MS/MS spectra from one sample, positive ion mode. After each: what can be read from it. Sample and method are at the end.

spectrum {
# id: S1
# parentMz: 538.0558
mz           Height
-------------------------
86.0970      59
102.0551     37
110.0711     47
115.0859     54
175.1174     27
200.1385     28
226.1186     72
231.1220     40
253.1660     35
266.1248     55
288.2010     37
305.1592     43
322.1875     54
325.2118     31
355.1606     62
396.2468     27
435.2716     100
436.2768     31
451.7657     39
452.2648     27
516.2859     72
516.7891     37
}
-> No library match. Formula: undetermined. Low-mass fragments fit 115.0859 C5H11N2O+, 102.0551 C4H8NO2+, 86.0970 C5H12N+. Often a marker: 86.0970 (leucine or isoleucine immonium); isomers are possible. Retention time: 4.1 min.

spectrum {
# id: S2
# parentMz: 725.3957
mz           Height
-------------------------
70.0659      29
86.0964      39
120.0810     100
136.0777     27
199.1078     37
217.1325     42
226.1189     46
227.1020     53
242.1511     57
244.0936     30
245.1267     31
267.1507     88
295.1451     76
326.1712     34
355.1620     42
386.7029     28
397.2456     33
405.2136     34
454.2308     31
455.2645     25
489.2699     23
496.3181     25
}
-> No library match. Formula: undetermined. Low-mass fragments fit 86.0964 C5H12N+, 70.0659 C4H8N+. Often a marker: 86.0964 (leucine or isoleucine immonium), 70.0659 (proline immonium); isomers are possible. Retention time: 4.2 min.

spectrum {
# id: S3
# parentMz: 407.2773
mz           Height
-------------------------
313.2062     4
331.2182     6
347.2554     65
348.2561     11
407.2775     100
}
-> Best ion formula, uncertain: C22H40NaO5+. (p = 0.64). Retention time: 7.9 min.
Annotated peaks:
- 347.2554 C20H36NaO3+ (loss of C2H4O2)
- 407.2775 C22H40NaO5+ precursor

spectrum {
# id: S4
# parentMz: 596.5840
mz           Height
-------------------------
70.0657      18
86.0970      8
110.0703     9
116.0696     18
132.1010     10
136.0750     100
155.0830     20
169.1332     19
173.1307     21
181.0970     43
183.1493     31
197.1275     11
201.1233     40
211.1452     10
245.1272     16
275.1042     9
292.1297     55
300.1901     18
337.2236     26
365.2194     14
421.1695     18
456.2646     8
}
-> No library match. Formula: undetermined. Low-mass fragments fit 116.0696 C5H10NO2+, 86.0970 C5H12N+, 70.0657 C4H8N+. Often a marker: 70.0657 (proline immonium); isomers are possible. Retention time: 4.3 min.

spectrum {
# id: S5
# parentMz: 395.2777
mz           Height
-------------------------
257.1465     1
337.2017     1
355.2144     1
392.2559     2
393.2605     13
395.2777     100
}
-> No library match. Ranked ion formulas (unconfirmed): C23H39O5+, score 0.20. Retention time: 6.4 min.

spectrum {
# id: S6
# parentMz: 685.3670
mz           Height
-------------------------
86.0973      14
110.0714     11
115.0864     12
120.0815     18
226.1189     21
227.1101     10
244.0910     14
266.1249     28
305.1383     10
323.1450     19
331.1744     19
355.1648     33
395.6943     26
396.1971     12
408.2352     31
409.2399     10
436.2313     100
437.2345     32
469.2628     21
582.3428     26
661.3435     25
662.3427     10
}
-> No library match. Formula: undetermined. Low-mass fragments fit 115.0864 C5H11N2O+, 86.0973 C5H12N+. Retention time: 4.5 min.

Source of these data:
Source: Mus musculus
Mass spectrometer: impact
Preparation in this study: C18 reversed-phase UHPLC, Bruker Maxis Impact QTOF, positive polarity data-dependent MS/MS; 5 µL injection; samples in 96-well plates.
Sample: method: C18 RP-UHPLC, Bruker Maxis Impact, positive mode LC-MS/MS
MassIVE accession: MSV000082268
